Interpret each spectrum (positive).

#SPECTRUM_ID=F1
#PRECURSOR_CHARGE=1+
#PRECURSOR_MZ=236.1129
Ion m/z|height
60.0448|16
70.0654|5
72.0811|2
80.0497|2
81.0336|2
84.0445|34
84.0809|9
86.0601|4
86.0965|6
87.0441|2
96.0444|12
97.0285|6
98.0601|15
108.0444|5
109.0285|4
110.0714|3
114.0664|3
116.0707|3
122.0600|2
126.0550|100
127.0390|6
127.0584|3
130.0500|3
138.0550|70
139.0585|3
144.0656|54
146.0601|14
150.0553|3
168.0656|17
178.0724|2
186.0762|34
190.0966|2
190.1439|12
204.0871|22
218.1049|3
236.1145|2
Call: Likely Methyl 2-acetamido-2-deoxy-glucopyranoside, COC1OC(CO)C(O)C(O)C1NC(C)=O or a close isomer (C9H17NO6, [M+H]+). Class: Organooxygen compounds. Eluted at 0.4 min.
Structure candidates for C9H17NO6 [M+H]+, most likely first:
Methyl 2-acetamido-2-deoxy-glucopyranoside, COC1OC(CO)C(O)C(O)C1NC(C)=O 0.29
COC1OC(CO)C(O)C(NC(C)=O)C1O 0.04
COC1OC(C(O)CO)C(O)C1NC(C)=O 0.03
other 0.64
Annotated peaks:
60.0448 = C2H6NO+
70.0654 = C4H8N+
84.0445 = C4H6NO+
84.0809 = C5H10N+
86.0965 = C5H12N+
96.0444 = C5H6NO+
97.0285 = C5H5O2+
98.0601 = C5H8NO+
108.0444 = C6H6NO+
126.0550 = C6H8NO2+
127.0390 = C6H7O3+
138.0550 = C7H8NO2+ loss of C2H10O4
144.0656 = C6H10NO3+ loss of C3H8O3
146.0601 = C9H8NO+ loss of H10O5
168.0656 = C8H10NO3+ loss of CH8O3
186.0762 = C8H12NO4+ loss of CH6O2
204.0871 = C8H14NO5+ loss of CH4O
236.1145 = precursor

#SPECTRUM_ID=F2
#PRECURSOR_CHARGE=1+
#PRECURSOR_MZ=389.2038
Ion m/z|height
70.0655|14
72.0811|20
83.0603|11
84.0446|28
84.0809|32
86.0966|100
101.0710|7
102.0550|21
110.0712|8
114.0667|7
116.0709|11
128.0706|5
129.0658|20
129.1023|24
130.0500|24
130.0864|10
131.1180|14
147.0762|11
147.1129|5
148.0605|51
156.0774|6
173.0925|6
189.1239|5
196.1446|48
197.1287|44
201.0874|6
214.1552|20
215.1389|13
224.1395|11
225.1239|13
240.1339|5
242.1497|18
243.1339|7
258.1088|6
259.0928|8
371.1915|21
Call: Tentatively Gln-Leu-Glu, CC(C)CC(NC(=O)C(N)CCC(N)=O)C(=O)NC(CCC(=O)O)C(=O)O or a related isomer (C16H28N4O7, [M+H]+). Eluted at 0.4 min.
Structure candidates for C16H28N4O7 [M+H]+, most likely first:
Gln-Leu-Glu, CC(C)CC(NC(=O)C(N)CCC(N)=O)C(=O)NC(CCC(=O)O)C(=O)O 0.41
Gln-Ile-Glu, CCC(C)C(NC(=O)C(N)CCC(N)=O)C(=O)NC(CCC(=O)O)C(=O)O 0.04
other 0.55
Annotated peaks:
70.0655 = C4H8N+
72.0811 = C4H10N+
83.0603 = C4H7N2+
84.0446 = C4H6NO+
84.0809 = C5H10N+
86.0966 = C5H12N+
101.0710 = C4H9N2O+
102.0550 = C4H8NO2+
110.0712 = C5H8N3+
114.0667 = C4H8N3O+
116.0709 = C5H10NO2+
128.0706 = C6H10NO2+
129.0658 = C5H9N2O2+
129.1023 = C6H13N2O+
130.0500 = C5H8NO3+
130.0864 = C6H12NO2+
131.1180 = C6H15N2O+
147.0762 = C5H11N2O3+
147.1129 = C6H15N2O2+
148.0605 = C5H10NO4+
156.0774 = C6H10N3O2+
173.0925 = C7H13N2O3+
189.1239 = C8H17N2O3+
196.1446 = C10H18N3O+
197.1287 = C10H17N2O2+
201.0874 = C8H13N2O4+
214.1552 = C10H20N3O2+
215.1389 = C10H19N2O3+
224.1395 = C11H18N3O2+
225.1239 = C11H17N2O3+
240.1339 = C11H18N3O3+
242.1497 = C11H20N3O3+
243.1339 = C11H19N2O4+
258.1088 = C10H16N3O5+
259.0928 = C10H15N2O6+
371.1915 = C16H27N4O6+ loss of H2O

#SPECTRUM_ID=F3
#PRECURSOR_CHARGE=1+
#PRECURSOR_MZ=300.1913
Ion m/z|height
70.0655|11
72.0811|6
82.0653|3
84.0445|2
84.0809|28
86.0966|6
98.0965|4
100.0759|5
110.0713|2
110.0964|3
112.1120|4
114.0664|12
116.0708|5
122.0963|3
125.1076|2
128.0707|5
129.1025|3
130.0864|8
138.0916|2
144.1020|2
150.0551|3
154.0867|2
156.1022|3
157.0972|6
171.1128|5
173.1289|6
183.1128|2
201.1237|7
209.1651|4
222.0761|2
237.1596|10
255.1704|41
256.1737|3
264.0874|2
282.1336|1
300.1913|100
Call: Tentative composition C14H26N3O4+. This ion alone may not settle the call. Eluted at 0.5 min.
Annotated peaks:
70.0655 = C4H8N+
72.0811 = C4H10N+
82.0653 = C5H8N+
84.0445 = C4H6NO+
84.0809 = C5H10N+
86.0966 = C5H12N+
98.0965 = C6H12N+
100.0759 = C5H10NO+
110.0713 = C5H8N3+
110.0964 = C7H12N+
112.1120 = C7H14N+
114.0664 = C4H8N3O+
116.0708 = C5H10NO2+
122.0963 = C8H12N+
125.1076 = C7H13N2+
128.0707 = C6H10NO2+
129.1025 = C6H13N2O+
130.0864 = C6H12NO2+
138.0916 = C8H12NO+
144.1020 = C7H14NO2+
150.0551 = C8H8NO2+
154.0867 = C8H12NO2+
156.1022 = C8H14NO2+
157.0972 = C7H13N2O2+
171.1128 = C8H15N2O2+
173.1289 = C8H17N2O2+
183.1128 = C9H15N2O2+
201.1237 = C9H17N2O3+ loss of C5H9NO
209.1651 = C12H21N2O+ loss of C2H5NO3
237.1596 = C13H21N2O2+ loss of CH5NO2
255.1704 = C13H23N2O3+ loss of CH3NO
300.1913 = precursor

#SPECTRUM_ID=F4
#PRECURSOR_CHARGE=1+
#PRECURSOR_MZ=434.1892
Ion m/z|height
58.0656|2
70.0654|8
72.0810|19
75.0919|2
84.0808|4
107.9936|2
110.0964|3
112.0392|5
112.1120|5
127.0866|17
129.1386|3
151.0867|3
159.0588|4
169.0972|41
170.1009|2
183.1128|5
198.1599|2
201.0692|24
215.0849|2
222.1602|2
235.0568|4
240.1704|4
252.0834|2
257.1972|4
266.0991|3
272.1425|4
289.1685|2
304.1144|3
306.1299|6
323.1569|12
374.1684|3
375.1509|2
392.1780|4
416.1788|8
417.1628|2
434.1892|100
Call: Likely formula C17H31N5O4S2 ([M+H]+, ion C17H32N5O4S2+). Eluted at 0.4 min.
Annotated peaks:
58.0656 = C3H8N+
70.0654 = C4H8N+
72.0810 = C4H10N+
75.0919 = C3H11N2+
84.0808 = C5H10N+
107.9936 = C2H6NS2+
110.0964 = C7H12N+
112.0392 = C5H6NO2+
112.1120 = C7H14N+
127.0866 = C6H11N2O+
129.1386 = C7H17N2+
151.0867 = C8H11N2O+
159.0588 = C6H11N2OS+
169.0972 = C8H13N2O2+
183.1128 = C9H15N2O2+
198.1599 = C10H20N3O+
222.1602 = C12H20N3O+
240.1704 = C12H22N3O2+
257.1972 = C12H25N4O2+
266.0991 = C9H20N3O2S2+
272.1425 = C12H22N3O2S+
289.1685 = C12H25N4O2S+
304.1144 = C12H22N3O2S2+
306.1299 = C12H24N3O2S2+
323.1569 = C12H27N4O2S2+
374.1684 = C15H28N5O2S2+ loss of C2H4O2
375.1509 = C15H27N4O3S2+ loss of C2H5NO
392.1780 = C15H30N5O3S2+ loss of C2H2O
416.1788 = C17H30N5O3S2+ loss of H2O
417.1628 = C17H29N4O4S2+ loss of NH3
434.1892 = precursor

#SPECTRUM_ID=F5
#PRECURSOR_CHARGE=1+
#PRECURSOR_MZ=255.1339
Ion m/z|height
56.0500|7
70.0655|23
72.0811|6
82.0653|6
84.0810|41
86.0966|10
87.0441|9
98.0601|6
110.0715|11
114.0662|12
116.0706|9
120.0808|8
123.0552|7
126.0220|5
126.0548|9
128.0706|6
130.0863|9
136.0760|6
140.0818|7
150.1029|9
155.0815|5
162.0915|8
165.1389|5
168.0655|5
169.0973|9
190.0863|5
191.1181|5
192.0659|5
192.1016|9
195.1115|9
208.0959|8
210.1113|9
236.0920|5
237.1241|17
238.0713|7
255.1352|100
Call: Tentative composition C12H19N2O4+. Eluted at 0.5 min.
Annotated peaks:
56.0500 = C3H6N+
70.0655 = C4H8N+
72.0811 = C4H10N+
82.0653 = C5H8N+
84.0810 = C5H10N+
86.0966 = C5H12N+
87.0441 = C4H7O2+
98.0601 = C5H8NO+
116.0706 = C5H10NO2+
120.0808 = C8H10N+
123.0552 = C6H7N2O+
126.0548 = C6H8NO2+
128.0706 = C6H10NO2+
130.0863 = C6H12NO2+
136.0760 = C8H10NO+
155.0815 = C7H11N2O2+
162.0915 = C10H12NO+ loss of C2H7NO3
165.1389 = C10H17N2+ loss of C2H2O4
168.0655 = C8H10NO3+ loss of C4H9NO
169.0973 = C8H13N2O2+ loss of C4H6O2
190.0863 = C11H12NO2+ loss of CH7NO2
191.1181 = C11H15N2O+ loss of CH2O2 + H2O
192.0659 = C10H10NO3+ loss of C2H9NO
192.1016 = C11H14NO2+ loss of CH5NO2
237.1241 = C12H17N2O3+ loss of H2O
255.1352 = precursor

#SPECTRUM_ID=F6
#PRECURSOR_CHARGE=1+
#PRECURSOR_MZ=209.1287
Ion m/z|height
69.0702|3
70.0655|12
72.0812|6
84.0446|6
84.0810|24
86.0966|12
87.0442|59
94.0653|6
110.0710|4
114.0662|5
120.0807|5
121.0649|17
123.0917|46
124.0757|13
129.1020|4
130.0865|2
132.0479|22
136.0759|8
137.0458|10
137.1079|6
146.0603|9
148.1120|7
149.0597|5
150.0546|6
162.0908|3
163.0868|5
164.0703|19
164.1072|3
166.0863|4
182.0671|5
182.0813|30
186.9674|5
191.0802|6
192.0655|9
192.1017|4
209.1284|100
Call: Tentative composition C11H17N2O2+. Eluted at 0.4 min.
Annotated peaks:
69.0702 = C5H9+
70.0655 = C4H8N+
72.0812 = C4H10N+
84.0446 = C4H6NO+
84.0810 = C5H10N+
86.0966 = C5H12N+
87.0442 = C4H7O2+
94.0653 = C6H8N+
120.0807 = C8H10N+ loss of C3H7NO2
121.0649 = C8H9O+ loss of C3H8N2O
123.0917 = C7H11N2+ loss of C4H6O2
124.0757 = C7H10NO+ loss of C4H7NO
129.1020 = C6H13N2O+ loss of C5H4O
136.0759 = C8H10NO+ loss of C3H7NO
137.1079 = C8H13N2+ loss of C3H4O2
146.0603 = C9H8NO+ loss of C2H9NO
148.1120 = C10H14N+ loss of CH3NO2
149.0597 = C9H9O2+ loss of C2H8N2
150.0546 = C8H8NO2+ loss of C3H9N
162.0908 = C10H12NO+ loss of CH5NO
163.0868 = C9H11N2O+ loss of C2H6O
164.0703 = C9H10NO2+ loss of C2H7N
164.1072 = C10H14NO+ loss of CH3NO
166.0863 = C9H12NO2+ loss of C2H5N
192.1017 = C11H14NO2+ loss of NH3
209.1284 = precursor

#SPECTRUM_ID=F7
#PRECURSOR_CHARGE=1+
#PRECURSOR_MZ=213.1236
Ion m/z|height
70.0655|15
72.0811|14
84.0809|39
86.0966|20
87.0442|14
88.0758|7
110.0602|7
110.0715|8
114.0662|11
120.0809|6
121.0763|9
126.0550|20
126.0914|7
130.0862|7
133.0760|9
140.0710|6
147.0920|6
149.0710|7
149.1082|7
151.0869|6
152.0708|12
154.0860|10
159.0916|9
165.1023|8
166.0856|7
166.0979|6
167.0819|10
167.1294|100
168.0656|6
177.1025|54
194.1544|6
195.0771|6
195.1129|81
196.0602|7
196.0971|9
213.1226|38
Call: Likely formula C10H16N2O3 ([M+H]+, ion C10H17N2O3+). Eluted at 0.5 min.
Structure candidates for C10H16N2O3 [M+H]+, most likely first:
OCCc1cnc(CCO)c(CCO)n1 (in silico) 0.15
other 0.85
Annotated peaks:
70.0655 = C4H8N+
72.0811 = C4H10N+
84.0809 = C5H10N+
86.0966 = C5H12N+
87.0442 = C4H7O2+
88.0758 = C4H10NO+
110.0602 = C6H8NO+
120.0809 = C8H10N+ loss of C2H7NO3
121.0763 = C7H9N2+ loss of C3H8O3
126.0550 = C6H8NO2+ loss of C4H9NO
126.0914 = C7H12NO+ loss of C3H5NO2
130.0862 = C6H12NO2+ loss of C4H5NO
133.0760 = C8H9N2+ loss of C2H8O3
140.0710 = C7H10NO2+ loss of C3H7NO
147.0920 = C9H11N2+ loss of CH6O3
149.0710 = C8H9N2O+ loss of C2H8O2
149.1082 = C9H13N2+ loss of CH2O2 + H2O
151.0869 = C8H11N2O+ loss of C2H6O2
152.0708 = C8H10NO2+ loss of C2H7NO
154.0860 = C8H12NO2+ loss of C2H5NO
159.0916 = C10H11N2+ loss of 3 H2O
165.1023 = C9H13N2O+ loss of CH4O2
166.0856 = C9H12NO2+ loss of CH5NO
167.0819 = C8H11N2O2+ loss of C2H6O
168.0656 = C8H10NO3+ loss of C2H7N
177.1025 = C10H13N2O+ loss of 2 H2O
195.1129 = C10H15N2O2+ loss of H2O
196.0971 = C10H14NO3+ loss of NH3
213.1226 = precursor

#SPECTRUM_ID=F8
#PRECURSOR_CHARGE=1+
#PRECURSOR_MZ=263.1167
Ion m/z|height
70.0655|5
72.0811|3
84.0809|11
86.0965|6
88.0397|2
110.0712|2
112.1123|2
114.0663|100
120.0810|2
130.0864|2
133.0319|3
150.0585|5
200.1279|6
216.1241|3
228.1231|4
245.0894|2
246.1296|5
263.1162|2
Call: Likely CSCCC(NC(=O)CN(C)C(=N)N)C(=O)O or a close isomer (C9H18N4O3S, [M+H]+). Eluted at 0.5 min.
Structure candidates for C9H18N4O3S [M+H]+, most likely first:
CSCCC(NC(=O)CN(C)C(=N)N)C(=O)O 0.75
other 0.25
Annotated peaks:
70.0655 = C4H8N+
84.0809 = C5H10N+
86.0965 = C5H12N+
114.0663 = C4H8N3O+
150.0585 = C5H12NO2S+
263.1162 = precursor

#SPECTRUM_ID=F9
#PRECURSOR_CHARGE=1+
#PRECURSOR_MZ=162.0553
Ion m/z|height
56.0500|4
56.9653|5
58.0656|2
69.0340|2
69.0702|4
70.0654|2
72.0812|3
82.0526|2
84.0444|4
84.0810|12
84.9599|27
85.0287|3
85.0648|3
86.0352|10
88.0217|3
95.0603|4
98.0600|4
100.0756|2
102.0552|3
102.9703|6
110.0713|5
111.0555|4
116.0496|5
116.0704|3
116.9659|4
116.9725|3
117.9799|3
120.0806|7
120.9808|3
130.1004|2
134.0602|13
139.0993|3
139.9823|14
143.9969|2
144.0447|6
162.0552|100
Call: Tentative composition C9H8NO2+. Eluted at 0.5 min.

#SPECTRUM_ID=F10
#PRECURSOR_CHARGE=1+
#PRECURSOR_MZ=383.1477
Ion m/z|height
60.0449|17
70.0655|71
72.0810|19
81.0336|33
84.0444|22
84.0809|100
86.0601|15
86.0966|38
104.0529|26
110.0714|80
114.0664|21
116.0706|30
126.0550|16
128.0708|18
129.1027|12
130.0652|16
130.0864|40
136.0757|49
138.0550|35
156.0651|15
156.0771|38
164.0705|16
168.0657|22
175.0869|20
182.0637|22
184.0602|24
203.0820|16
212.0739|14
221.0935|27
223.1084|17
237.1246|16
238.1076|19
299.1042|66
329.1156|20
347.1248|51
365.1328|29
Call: Losses from the precursor: 3 H2O to 329.1156. By mass alone: 168.0657 C8H10NO3+, 156.0771 C6H10N3O2+, 138.0550 C7H8NO2+, 136.0757 C8H10NO+, 130.0864 C6H12NO2+, 130.0652 C9H8N+, 129.1027 C6H13N2O+, 128.0708 C6H10NO2+, 126.0550 C6H8NO2+, 116.0706 C5H10NO2+, 114.0664 C4H8N3O+, 110.0714 C5H8N3+, 86.0966 C5H12N+, 86.0601 C4H8NO+, 84.0809 C5H10N+, 84.0444 C4H6NO+, 81.0336 C5H5O+, 72.0810 C4H10N+, 70.0655 C4H8N+, 60.0449 C2H6NO+. Possible markers: 136.0757 (tyrosine immonium), 130.0652 (indole methylene), 110.0714 (histidine immonium). Formula: undetermined. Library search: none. Eluted at 0.4 min.

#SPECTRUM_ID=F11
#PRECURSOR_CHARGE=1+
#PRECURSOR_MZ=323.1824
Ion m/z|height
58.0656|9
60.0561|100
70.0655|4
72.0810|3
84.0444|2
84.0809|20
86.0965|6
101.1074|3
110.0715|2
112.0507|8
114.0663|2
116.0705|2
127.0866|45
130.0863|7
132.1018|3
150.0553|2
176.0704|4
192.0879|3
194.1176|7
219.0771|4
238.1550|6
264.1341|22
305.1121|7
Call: Tentative composition C14H23N6O3+. Eluted at 0.4 min.
Annotated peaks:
58.0656 = C3H8N+
84.0809 = C5H10N+
86.0965 = C5H12N+
112.0507 = C4H6N3O+
127.0866 = C6H11N2O+
130.0863 = C6H12NO2+
194.1176 = C11H16NO2+
238.1550 = C12H20N3O2+ loss of C2H3N3O
264.1341 = C13H18N3O3+ loss of CH5N3

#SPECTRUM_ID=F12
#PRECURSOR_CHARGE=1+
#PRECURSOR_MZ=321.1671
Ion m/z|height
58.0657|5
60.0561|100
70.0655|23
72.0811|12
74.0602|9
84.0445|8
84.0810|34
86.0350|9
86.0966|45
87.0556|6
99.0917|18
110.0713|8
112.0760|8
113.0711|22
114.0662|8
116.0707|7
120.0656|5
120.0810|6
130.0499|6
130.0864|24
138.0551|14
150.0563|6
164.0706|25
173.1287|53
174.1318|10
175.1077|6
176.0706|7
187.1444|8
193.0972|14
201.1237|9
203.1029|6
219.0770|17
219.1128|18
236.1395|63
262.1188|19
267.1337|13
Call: By mass alone: 173.1287 C8H17N2O2+, 130.0864 C6H12NO2+, 130.0499 C5H8NO3+, 120.0810 C8H10N+, 120.0656 C4H10NO3+, 116.0707 C5H10NO2+, 114.0662 C4H8N3O+, 113.0711 C5H9N2O+, 112.0760 C6H10NO+, 110.0713 C5H8N3+, 99.0917 C5H11N2+, 87.0556 C3H7N2O+, 86.0966 C5H12N+, 84.0810 C5H10N+, 84.0445 C4H6NO+, 74.0602 C3H8NO+, 72.0811 C4H10N+, 70.0655 C4H8N+, 58.0657 C3H8N+. Possible markers: 86.0966 (leucine or isoleucine immonium), 84.0810 (lysine or pipecolate immonium), 70.0655 (proline immonium). Ranked ion formulas (unconfirmed): C14H21N6O3+ (97% of fragment height). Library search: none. Eluted at 0.5 min.

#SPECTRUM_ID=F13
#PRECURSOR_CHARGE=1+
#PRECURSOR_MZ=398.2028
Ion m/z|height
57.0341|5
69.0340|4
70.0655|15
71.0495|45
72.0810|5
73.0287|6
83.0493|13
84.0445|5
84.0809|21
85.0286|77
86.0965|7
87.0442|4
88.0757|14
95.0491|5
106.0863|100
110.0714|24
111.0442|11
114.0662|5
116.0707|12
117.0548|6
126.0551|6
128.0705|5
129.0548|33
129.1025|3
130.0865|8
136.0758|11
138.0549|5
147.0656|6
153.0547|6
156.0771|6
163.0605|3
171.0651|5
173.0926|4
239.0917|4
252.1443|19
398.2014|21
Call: Tentative composition C16H32NO10+. Eluted at 0.4 min.
Structure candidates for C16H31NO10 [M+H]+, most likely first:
CC1OC(OCCNCCOC2OC(C)C(O)C(O)C2O)C(O)C(O)C1O 0.14
other 0.86
Annotated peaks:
57.0341 = C3H5O+
69.0340 = C4H5O+
70.0655 = C4H8N+
71.0495 = C4H7O+
72.0810 = C4H10N+
73.0287 = C3H5O2+
83.0493 = C5H7O+
84.0445 = C4H6NO+
84.0809 = C5H10N+
85.0286 = C4H5O2+
86.0965 = C5H12N+
87.0442 = C4H7O2+
88.0757 = C4H10NO+
95.0491 = C6H7O+
106.0863 = C4H12NO2+
111.0442 = C6H7O2+
116.0707 = C5H10NO2+
117.0548 = C5H9O3+
126.0551 = C6H8NO2+
128.0705 = C6H10NO2+
129.0548 = C6H9O3+
130.0865 = C6H12NO2+
136.0758 = C8H10NO+
138.0549 = C7H8NO2+
147.0656 = C6H11O4+
153.0547 = C8H9O3+
171.0651 = C8H11O4+
252.1443 = C10H22NO6+
398.2014 = precursor

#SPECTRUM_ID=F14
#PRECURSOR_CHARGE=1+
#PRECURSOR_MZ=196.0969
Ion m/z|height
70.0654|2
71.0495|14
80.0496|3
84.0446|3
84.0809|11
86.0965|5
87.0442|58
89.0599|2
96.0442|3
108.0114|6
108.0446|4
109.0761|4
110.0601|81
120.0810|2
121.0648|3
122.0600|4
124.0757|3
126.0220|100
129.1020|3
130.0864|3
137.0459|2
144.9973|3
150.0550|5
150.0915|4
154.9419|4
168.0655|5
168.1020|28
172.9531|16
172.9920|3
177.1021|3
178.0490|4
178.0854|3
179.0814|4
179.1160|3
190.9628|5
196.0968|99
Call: Likely formula C10H13NO3 ([M+H]+, ion C10H14NO3+). Eluted at 0.4 min.
Annotated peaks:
71.0495 = C4H7O+
84.0809 = C5H10N+
87.0442 = C4H7O2+
108.0446 = C6H6NO+ loss of C4H8O2
110.0601 = C6H8NO+ loss of C4H6O2
122.0600 = C7H8NO+ loss of C3H6O2
150.0550 = C8H8NO2+ loss of C2H6O
150.0915 = C9H12NO+ loss of CH2O2
168.0655 = C8H10NO3+ loss of C2H4
168.1020 = C9H14NO2+ loss of CO
196.0968 = precursor

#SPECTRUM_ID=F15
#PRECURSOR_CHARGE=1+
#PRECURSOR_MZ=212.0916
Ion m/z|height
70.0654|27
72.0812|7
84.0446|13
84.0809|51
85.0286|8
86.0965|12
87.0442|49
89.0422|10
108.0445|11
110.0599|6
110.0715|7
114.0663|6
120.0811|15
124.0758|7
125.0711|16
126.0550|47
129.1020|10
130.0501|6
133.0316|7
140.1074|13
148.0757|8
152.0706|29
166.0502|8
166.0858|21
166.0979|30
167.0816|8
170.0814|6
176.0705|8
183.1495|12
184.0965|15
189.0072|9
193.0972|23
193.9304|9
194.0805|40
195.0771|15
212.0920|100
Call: Likely formula C10H13NO4 ([M+H]+, ion C10H14NO4+). Eluted at 0.4 min.
Annotated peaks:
70.0654 = C4H8N+
72.0812 = C4H10N+
84.0446 = C4H6NO+
84.0809 = C5H10N+
85.0286 = C4H5O2+
87.0442 = C4H7O2+
108.0445 = C6H6NO+
110.0599 = C6H8NO+
120.0811 = C8H10N+ loss of C2H4O4
124.0758 = C7H10NO+ loss of C3H4O3
126.0550 = C6H8NO2+ loss of C4H6O2
130.0501 = C5H8NO3+ loss of C5H6O
140.1074 = C8H14NO+ loss of C2O3
148.0757 = C9H10NO+ loss of CH2O2 + H2O
152.0706 = C8H10NO2+ loss of C2H4O2
166.0502 = C8H8NO3+ loss of C2H6O
166.0858 = C9H12NO2+ loss of CH2O2
170.0814 = C8H12NO3+ loss of C2H2O
176.0705 = C10H10NO2+ loss of 2 H2O
184.0965 = C9H14NO3+ loss of CO
194.0805 = C10H12NO3+ loss of H2O
212.0920 = precursor

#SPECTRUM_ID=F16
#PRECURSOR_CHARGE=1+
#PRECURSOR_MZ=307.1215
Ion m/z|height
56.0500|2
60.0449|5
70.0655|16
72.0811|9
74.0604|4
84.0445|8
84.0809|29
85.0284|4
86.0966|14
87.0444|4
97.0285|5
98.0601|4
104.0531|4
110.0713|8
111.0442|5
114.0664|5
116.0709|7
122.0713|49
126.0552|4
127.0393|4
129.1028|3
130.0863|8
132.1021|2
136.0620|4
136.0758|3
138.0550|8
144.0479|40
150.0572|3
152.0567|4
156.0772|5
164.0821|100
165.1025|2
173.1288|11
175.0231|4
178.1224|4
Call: Likely formula C14H19N4O2S ([M]+, ion C14H19N4O2S+). Eluted at 0.4 min.
Structure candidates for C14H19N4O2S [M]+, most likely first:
CC(=O)Nc1nc(C)ncc1C[n+]1csc(CCO)c1C (in silico) 0.16
CC(=O)OCCc1sc[n+](Cc2cnc(C)nc2N)c1C 0.08
CC(=O)Nc1ccc(C[n+]2csc(CCO)c2C)c(N)n1 0.05
other 0.71
Annotated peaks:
60.0449 = C2H6NO+
70.0655 = C4H8N+
72.0811 = C4H10N+
84.0445 = C4H6NO+
84.0809 = C5H10N+
86.0966 = C5H12N+
97.0285 = C5H5O2+
110.0713 = C5H8N3+
111.0442 = C6H7O2+
114.0664 = C4H8N3O+
116.0709 = C5H10NO2+
122.0713 = C6H8N3+
130.0863 = C6H12NO2+
138.0550 = C7H8NO2+
144.0479 = C6H10NOS+
156.0772 = C6H10N3O2+
164.0821 = C8H10N3O+
